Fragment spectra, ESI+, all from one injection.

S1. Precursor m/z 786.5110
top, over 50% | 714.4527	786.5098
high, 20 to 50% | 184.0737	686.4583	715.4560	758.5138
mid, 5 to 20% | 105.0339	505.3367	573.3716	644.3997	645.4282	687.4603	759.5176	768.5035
No formula scored well. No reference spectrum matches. Observed at 5.9 min.

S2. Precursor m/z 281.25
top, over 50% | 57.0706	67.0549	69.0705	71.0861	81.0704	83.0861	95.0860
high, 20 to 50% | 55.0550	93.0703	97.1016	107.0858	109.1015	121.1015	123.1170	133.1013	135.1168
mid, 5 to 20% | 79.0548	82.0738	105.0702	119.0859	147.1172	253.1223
Fragments with one fitting formula: 83.0861 C6H11+, 81.0704 C6H9+, 79.0548 C6H7+, 71.0861 C5H11+, 69.0705 C5H9+, 67.0549 C5H7+, 57.0706 C4H9+, 55.0550 C4H7+. No formula scored well. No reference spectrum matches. Observed at 5.9 min.

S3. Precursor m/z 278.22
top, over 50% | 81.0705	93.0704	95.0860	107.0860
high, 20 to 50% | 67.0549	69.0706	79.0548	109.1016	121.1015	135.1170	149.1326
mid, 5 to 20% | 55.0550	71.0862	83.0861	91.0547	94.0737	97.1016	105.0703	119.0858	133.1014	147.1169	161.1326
Best ion formula, uncertain: C18H29O2+. The selected precursor is its M+1 isotope peak. Estimated probability 0.89. Observed at 5.9 min.

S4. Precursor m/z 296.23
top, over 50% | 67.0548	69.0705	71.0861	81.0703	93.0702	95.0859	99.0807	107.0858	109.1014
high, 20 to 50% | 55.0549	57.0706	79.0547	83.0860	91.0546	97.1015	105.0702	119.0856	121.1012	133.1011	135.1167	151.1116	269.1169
The ion is C18H31O3+. The selected precursor is its M+1 isotope peak. Estimated probability 0.94. Observed at 5.9 min.

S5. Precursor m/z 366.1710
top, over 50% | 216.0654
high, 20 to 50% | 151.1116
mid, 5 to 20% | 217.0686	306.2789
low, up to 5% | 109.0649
No formula scored well. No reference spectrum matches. Observed at 5.9 min.

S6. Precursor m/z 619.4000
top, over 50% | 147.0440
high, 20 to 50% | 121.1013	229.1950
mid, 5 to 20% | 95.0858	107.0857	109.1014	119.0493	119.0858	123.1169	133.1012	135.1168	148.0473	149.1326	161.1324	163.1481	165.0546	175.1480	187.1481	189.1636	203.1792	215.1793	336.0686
Fragments with one fitting formula: 163.1481 C12H19+, 161.1324 C12H17+, 149.1326 C11H17+, 135.1168 C10H15+, 133.1012 C10H13+, 123.1169 C9H15+, 121.1013 C9H13+, 119.0858 C9H11+, 109.1014 C8H13+, 107.0857 C8H11+, 95.0858 C7H11+. No formula scored well. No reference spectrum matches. Observed at 6.0 min.

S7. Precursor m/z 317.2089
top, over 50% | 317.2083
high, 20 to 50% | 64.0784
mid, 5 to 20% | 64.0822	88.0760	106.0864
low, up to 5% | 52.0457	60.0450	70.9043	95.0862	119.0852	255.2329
Fragments with one fitting formula: 119.0852 C9H11+, 106.0864 C4H12NO2+, 95.0862 C7H11+, 88.0760 C4H10NO+, 60.0450 C2H6NO+. No formula scored well. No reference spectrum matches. Observed at 6.0 min.

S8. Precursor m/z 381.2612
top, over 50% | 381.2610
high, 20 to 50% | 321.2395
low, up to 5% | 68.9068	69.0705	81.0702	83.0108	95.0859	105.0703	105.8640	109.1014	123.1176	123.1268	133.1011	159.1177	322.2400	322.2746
Fragments with one fitting formula: 159.1177 C12H15+, 133.1011 C10H13+, 123.1176 C9H15+, 109.1014 C8H13+, 105.0703 C8H9+, 95.0859 C7H11+, 81.0702 C6H9+, 69.0705 C5H9+. No formula scored well. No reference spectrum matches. Observed at 6.0 min.

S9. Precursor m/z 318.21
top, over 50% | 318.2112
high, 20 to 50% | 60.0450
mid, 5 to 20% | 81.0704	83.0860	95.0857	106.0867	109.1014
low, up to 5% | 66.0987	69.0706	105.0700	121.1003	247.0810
Fragments with one fitting formula: 109.1014 C8H13+, 106.0867 C4H12NO2+, 105.0700 C8H9+, 95.0857 C7H11+, 83.0860 C6H11+, 81.0704 C6H9+, 69.0706 C5H9+, 60.0450 C2H6NO+. No formula scored well. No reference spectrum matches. Observed at 6.0 min.

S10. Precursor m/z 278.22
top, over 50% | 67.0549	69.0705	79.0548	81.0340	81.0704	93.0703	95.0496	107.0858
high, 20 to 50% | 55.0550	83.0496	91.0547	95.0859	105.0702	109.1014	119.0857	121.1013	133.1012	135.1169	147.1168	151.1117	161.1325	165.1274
Best ion formula, uncertain: C18H29O2+. The selected precursor is its M+1 isotope peak. Estimated probability 0.53. Observed at 6.0 min.

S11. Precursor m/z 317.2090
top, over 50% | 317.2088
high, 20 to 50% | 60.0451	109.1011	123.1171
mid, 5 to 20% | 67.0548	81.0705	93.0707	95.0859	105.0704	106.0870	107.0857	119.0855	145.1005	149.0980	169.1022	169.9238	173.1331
Fragments with one fitting formula: 123.1171 C9H15+, 119.0855 C9H11+, 109.1011 C8H13+, 107.0857 C8H11+, 106.0870 C4H12NO2+, 105.0704 C8H9+, 95.0859 C7H11+, 93.0707 C7H9+, 81.0705 C6H9+, 67.0548 C5H7+, 60.0451 C2H6NO+. No formula scored well. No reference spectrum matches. Observed at 6.0 min.

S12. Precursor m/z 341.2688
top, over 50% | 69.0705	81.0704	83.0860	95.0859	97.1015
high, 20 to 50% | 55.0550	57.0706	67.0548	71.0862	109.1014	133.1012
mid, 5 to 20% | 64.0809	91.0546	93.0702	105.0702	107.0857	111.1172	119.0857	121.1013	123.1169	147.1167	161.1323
Fragments with one fitting formula: 133.1012 C10H13+, 123.1169 C9H15+, 121.1013 C9H13+, 119.0857 C9H11+, 111.1172 C8H15+, 109.1014 C8H13+, 107.0857 C8H11+, 105.0702 C8H9+, 97.1015 C7H13+, 95.0859 C7H11+, 93.0702 C7H9+, 91.0546 C7H7+, 83.0860 C6H11+, 81.0704 C6H9+, 71.0862 C5H11+, 69.0705 C5H9+, 67.0548 C5H7+, 57.0706 C4H9+, 55.0550 C4H7+. No formula scored well. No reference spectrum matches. Observed at 6.0 min.

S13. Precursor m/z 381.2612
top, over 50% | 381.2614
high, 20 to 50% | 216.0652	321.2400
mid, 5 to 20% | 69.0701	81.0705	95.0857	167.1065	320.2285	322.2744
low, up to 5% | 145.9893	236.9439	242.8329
Fragments with one fitting formula: 95.0857 C7H11+, 81.0705 C6H9+, 69.0701 C5H9+. No formula scored well. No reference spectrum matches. Observed at 6.0 min.

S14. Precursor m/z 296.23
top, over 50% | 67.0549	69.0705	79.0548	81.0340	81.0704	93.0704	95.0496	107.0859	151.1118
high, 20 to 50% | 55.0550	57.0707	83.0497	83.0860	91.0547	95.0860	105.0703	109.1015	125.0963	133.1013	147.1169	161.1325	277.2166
A weak lead: FA 18:3;O, C18H30O3, [M+H]+. The selected precursor is its M+1 isotope peak. Estimated probability 0.52. Observed at 6.1 min.

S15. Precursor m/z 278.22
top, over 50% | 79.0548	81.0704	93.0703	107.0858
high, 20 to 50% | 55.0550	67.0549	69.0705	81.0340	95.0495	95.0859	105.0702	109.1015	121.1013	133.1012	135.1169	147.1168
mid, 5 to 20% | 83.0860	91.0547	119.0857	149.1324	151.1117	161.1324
Best ion formula, uncertain: C18H29O2+. The selected precursor is its M+1 isotope peak. Estimated probability 0.88. Observed at 6.1 min.

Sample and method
Sample origin: Euphorbiaceae
Acquired on: Q-Exactive Plus
Preparation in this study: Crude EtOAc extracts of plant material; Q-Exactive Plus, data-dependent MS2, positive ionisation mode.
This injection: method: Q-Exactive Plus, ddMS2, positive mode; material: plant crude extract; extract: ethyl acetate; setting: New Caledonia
Project: New Caledonian Euphorbiaceae part1
